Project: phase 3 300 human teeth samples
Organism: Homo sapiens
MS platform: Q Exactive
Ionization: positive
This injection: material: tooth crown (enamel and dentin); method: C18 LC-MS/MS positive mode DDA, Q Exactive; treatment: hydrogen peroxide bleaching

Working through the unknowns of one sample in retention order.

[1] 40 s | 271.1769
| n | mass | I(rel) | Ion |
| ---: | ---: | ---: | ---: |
| 1 | 252.134 | 17 |  |
| 2 | 226.155 | 17 | C11H20N3O2+ (loss of CH3NO) |
| 3 | 155.082 | 100 | C7H11N2O2+ |
| 4 | 152.071 | 12 | C8H10NO2+ |
| 5 | 140.071 | 15 | C7H10NO2+ |
| 6 | 129.103 | 26 | C6H13N2O+ |
| 7 | 127.087 | 90 | C6H11N2O+ |
| 8 | 116.071 | 41 | C5H10NO2+ |
| 9 | 115.087 | 42 | C5H11N2O+ |
| 10 | 114.055 | 10 | C5H8NO2+ |
| 11 | 112.076 | 24 | C6H10NO+ |
| 12 | 86.060 | 15 | C4H8NO+ |
| 13 | 72.081 | 52 | C4H10N+ |
| 14 | 70.065 | 70 | C4H8N+ |
Result: Ion C12H23N4O3+, likely [M+H]+ of C12H22N4O3; structure open. (p = 0.72).
Structure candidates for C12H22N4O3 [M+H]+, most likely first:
- CC(C)C(NC(=O)CN)C(=O)N1CCCC1C(N)=O (in silico) 13%
- CC(C)C(N)C(=O)NCC(=O)N1CCCC1C(N)=O (in silico) 3%
- none of these 84%

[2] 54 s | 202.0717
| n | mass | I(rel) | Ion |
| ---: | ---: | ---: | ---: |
| 1 | 184.098 | 5 |  |
| 2 | 184.077 | 5 |  |
| 3 | 156.101 | 9 |  |
| 4 | 156.066 | 100 | C7H10NO3+ (loss of CH2O2) |
| 5 | 145.134 | 5 |  |
| 6 | 128.071 | 49 | C6H10NO2+ (loss of C2H2O3) |
| 7 | 123.081 | 5 |  |
| 8 | 114.055 | 39 | C5H8NO2+ (loss of C3H4O3) |
| 9 | 97.065 | 5 | C6H9O+ |
| 10 | 86.060 | 5 | C4H8NO+ |
| 11 | 85.065 | 5 | C5H9O+ |
| 12 | 84.081 | 8 | C5H10N+ |
| 13 | 82.065 | 4 | C5H8N+ |
| 14 | 70.066 | 9 | C4H8N+ |
Result: Ion C8H12NO5+, likely [M+H]+ of C8H11NO5; structure open. Class: Carboxylic acids and derivatives. (p = 0.83)

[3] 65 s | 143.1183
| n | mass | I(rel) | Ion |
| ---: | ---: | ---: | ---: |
| 1 | 143.119 | 4 | C7H15N2O+ precursor |
| 2 | 126.092 | 5 | C7H12NO+ (loss of NH3) |
| 3 | 125.060 | 6 |  |
| 4 | 114.967 | 4 |  |
| 5 | 111.044 | 3 |  |
| 6 | 102.970 | 4 |  |
| 7 | 102.092 | 3 |  |
| 8 | 101.950 | 13 |  |
| 9 | 86.097 | 100 | C5H12N+ (loss of C2H3NO) |
| 10 | 85.065 | 15 | C5H9O+ (loss of C2H6N2) |
| 11 | 84.960 | 44 |  |
| 12 | 84.081 | 12 | C5H10N+ (loss of C2H5NO) |
| 13 | 72.081 | 4 |  |
| 14 | 69.070 | 4 |  |
Result: Ion C7H15N2O+, likely [M+H]+ of C7H14N2O; structure open. (p = 0.74)
